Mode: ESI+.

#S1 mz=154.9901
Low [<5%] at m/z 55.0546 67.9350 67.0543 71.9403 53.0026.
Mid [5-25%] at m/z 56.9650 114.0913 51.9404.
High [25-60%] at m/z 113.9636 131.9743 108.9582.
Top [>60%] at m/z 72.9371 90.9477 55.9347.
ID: Reads as inorganic or metal-containing ion. (p = 0.80). Observed at 582 s.

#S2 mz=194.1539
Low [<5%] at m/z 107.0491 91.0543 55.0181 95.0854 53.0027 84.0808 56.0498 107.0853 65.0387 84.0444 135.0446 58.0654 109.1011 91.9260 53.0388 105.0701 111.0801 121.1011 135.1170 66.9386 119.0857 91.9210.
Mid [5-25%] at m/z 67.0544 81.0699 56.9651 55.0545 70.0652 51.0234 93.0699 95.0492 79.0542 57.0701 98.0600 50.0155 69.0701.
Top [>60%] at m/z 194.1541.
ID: Tentative composition C12H20NO+. (p = 0.75). Observed at 583 s.
Peak formulas, by exact mass: 194.1541: precursor | 135.1170: C10H15+ (loss of C2H5NO) | 121.1011: C9H13+ (loss of C3H7NO) | 119.0857: C9H11+ (loss of C3H9NO) | 111.0801: C7H11O+ (loss of C5H9N) | 109.1011: C8H13+ (loss of C4H7NO) | 107.0853: C8H11+ (loss of C4H9NO) | 107.0491: C7H7O+ (loss of C5H13N) | 105.0701: C8H9+ (loss of C4H11NO) | 98.0600: C5H8NO+ (loss of C7H12) | 95.0854: C7H11+ (loss of C5H9NO) | 95.0492: C6H7O+ (loss of C6H13N) | 93.0699: C7H9+ | 91.0543: C7H7+ | 84.0808: C5H10N+ | 84.0444: C4H6NO+ | 81.0699: C6H9+ | 79.0542: C6H7+ | 70.0652: C4H8N+ | 69.0701: C5H9+ | 67.0544: C5H7+ | 65.0387: C5H5+ | 58.0654: C3H8N+ | 57.0701: C4H9+ | 56.0498: C3H6N+ | 55.0545: C4H7+ | 55.0181: C3H3O+ | 53.0388: C4H5+ | 53.0027: C3HO+ | 51.0234: C4H3+ | 50.0155: C4H2+•

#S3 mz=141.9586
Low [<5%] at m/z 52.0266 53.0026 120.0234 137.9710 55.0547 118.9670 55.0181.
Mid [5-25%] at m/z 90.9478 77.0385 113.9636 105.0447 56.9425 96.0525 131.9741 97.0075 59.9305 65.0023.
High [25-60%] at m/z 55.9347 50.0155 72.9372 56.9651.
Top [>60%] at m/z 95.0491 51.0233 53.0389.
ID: Probably not a sample metabolite as such: iron adduct ion, FeC3H4NO2+. (p = 0.97). Observed at 584 s.

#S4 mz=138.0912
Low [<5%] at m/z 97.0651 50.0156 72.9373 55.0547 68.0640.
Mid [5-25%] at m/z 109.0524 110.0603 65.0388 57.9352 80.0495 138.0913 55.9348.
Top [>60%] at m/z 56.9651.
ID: Composition C8H12NO+; not identified further. Much of the strong signal is not assigned to this ion. Observed at 584 s.

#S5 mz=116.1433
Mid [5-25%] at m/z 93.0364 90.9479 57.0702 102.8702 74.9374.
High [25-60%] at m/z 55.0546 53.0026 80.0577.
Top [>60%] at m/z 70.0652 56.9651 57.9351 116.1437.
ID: Neutral losses: C3H9N to 57.0702. Small ions: 57.0702 C4H9+. Formula: undetermined. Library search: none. Observed at 584 s.

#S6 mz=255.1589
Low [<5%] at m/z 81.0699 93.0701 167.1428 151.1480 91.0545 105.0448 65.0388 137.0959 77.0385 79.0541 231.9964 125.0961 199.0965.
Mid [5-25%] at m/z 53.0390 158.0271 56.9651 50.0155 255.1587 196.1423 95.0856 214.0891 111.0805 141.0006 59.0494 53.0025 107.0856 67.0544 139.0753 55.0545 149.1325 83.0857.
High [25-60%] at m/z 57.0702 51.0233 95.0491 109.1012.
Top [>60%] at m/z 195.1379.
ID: C14H23O4+; most likely C14H22O4 as [M+H]+. No structure assigned. (p = 0.76). Observed at 586 s.
Peak formulas, by exact mass: 255.1587: precursor | 195.1379: C12H19O2+ (loss of C2H4O2) | 149.1325: C11H17+ | 139.0753: C8H11O2+ | 111.0805: C7H11O+ | 109.1012: C8H13+ | 107.0856: C8H11+ | 95.0856: C7H11+ | 95.0491: C6H7O+ | 93.0701: C7H9+ | 83.0857: C6H11+ | 81.0699: C6H9+ | 67.0544: C5H7+ | 59.0494: C3H7O+ | 57.0702: C4H9+ | 55.0545: C4H7+ | 53.0390: C4H5+ | 53.0025: C3HO+ | 51.0233: C4H3+ | 50.0155: C4H2+•

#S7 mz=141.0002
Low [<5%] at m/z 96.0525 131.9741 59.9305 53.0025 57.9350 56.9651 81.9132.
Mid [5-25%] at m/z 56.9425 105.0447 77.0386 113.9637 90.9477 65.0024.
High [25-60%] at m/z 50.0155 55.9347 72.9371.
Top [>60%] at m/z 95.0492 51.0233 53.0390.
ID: Composition C6H5O2S+; not identified further. Much of the strong signal is not assigned to this ion. Observed at 587 s.

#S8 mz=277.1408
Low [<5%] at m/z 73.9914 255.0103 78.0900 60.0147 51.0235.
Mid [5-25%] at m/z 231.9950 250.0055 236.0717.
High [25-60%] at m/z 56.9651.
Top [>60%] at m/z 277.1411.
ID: Tentative composition C14H22NaO4+. Another ion of the same compound would help confirm this. Observed at 587 s.

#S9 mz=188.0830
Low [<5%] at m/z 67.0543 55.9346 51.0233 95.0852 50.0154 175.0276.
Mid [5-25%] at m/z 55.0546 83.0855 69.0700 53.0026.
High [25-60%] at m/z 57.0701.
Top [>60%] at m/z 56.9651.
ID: Probably not a sample metabolite as such: calcium adduct ion, CaC6H16N2O2+. (p = 0.50). Observed at 587 s.

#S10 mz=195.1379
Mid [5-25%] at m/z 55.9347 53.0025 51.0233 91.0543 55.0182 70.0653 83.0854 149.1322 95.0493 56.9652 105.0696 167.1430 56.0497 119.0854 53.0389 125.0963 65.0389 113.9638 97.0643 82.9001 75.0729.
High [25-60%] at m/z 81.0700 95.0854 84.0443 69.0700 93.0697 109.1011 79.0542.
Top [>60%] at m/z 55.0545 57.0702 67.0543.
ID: Small ions: 167.1430 C11H19O+, 149.1322 C11H17+, 125.0963 C8H13O+, 119.0854 C9H11+, 109.1011 C8H13+, 105.0696 C8H9+, 95.0854 C7H11+, 95.0493 C6H7O+, 93.0697 C7H9+, 91.0543 C7H7+, 83.0854 C6H11+, 81.0700 C6H9+, 79.0542 C6H7+, 69.0700 C5H9+, 67.0543 C5H7+, 65.0389 C5H5+, 57.0702 C4H9+, 55.0545 C4H7+, 55.0182 C3H3O+, 53.0389 C4H5+, 51.0233 C4H3+. Often a marker: 91.0543 (benzyl or tropylium); isomers are possible. Formula: undetermined. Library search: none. Observed at 588 s.

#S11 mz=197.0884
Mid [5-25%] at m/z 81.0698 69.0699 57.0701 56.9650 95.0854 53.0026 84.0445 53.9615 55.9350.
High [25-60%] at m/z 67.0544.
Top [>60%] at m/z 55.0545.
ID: Small ions: 84.0445 C4H6NO+, 69.0699 C5H9+, 67.0544 C5H7+, 57.0701 C4H9+, 55.0545 C4H7+. Formula: undetermined. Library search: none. Observed at 588 s.

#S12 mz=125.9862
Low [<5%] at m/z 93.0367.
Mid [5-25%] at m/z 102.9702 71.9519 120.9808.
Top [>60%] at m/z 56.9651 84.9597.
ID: Reads as inorganic or metal-containing ion. (p = 0.80). Observed at 589 s.

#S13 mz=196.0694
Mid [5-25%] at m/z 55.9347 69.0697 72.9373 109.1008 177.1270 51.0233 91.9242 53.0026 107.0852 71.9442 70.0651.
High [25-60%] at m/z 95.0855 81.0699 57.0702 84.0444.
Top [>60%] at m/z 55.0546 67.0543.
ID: Small ions: 84.0444 C4H6NO+, 70.0651 C4H8N+. Often a marker: 84.0444 (glutamate or glutamine fragment); isomers are possible. Formula: undetermined. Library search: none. Observed at 589 s.

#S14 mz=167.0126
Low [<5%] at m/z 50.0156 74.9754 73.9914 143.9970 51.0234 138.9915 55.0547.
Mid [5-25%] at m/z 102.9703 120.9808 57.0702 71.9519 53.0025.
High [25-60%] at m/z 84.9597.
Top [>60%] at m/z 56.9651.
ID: Reads as inorganic or metal-containing ion. (p = 0.80). Observed at 591 s.

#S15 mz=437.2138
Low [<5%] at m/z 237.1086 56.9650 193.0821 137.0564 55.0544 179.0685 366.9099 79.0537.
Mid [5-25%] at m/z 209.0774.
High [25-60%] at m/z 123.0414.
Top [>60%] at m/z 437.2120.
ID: Tentative composition C21H34NaO8+. (p = 0.69). Observed at 591 s.
Peak formulas, by exact mass: 437.2120: precursor | 237.1086: C11H18NaO4+ | 209.0774: C9H14NaO4+ | 179.0685: C8H12NaO3+ | 137.0564: C6H10NaO2+ | 123.0414: C5H8NaO2+ | 79.0537: C6H7+ | 55.0544: C4H7+

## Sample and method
Source: Homo sapiens
Mass spectrometer: Q Exactive
Run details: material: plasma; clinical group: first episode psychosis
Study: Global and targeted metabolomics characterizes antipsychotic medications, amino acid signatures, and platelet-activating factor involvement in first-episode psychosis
